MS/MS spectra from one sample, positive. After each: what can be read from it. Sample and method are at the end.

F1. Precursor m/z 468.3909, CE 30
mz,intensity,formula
89.0605,100,
133.0863,60,
177.1125,14,
283.1755,9,C12H27O7+ loss of C12H27N
96.8651,9,
60.0454,6,
195.1233,5,C8H19O5+
87.0447,4,C4H7O2+
60.9652,4,
Interpretation: C24H54NO7+; most likely C24H50O7 as [M+NH4]+. No structure assigned.
Candidates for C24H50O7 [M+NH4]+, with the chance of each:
  Hexaethylene glycol monododecyl ether, CCCCCCCCCCCCOCCOCCOCCOCCOCCOCCO: 52%
  other: 48%

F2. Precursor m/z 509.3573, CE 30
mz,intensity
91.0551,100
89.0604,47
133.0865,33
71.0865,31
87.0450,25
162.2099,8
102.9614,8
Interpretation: Candidate ion formulas, none certain: C26H50N2NaO6+ (86% of fragment height). Low-mass fragments fit 133.0865 C6H13O3+, 91.0551 C7H7+, 89.0604 C4H9O2+, 87.0450 C4H7O2+, 71.0865 C5H11+. Possible markers: 133.0865 (polyethylene glycol unit), 91.0551 (benzyl or tropylium), 89.0604 (polyethylene glycol unit).

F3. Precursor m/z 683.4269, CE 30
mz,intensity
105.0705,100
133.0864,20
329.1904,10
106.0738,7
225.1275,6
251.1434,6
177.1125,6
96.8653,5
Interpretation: Low-mass fragments fit 133.0864 C6H13O3+, 105.0705 C8H9+. Possible markers: 133.0864 (polyethylene glycol unit).
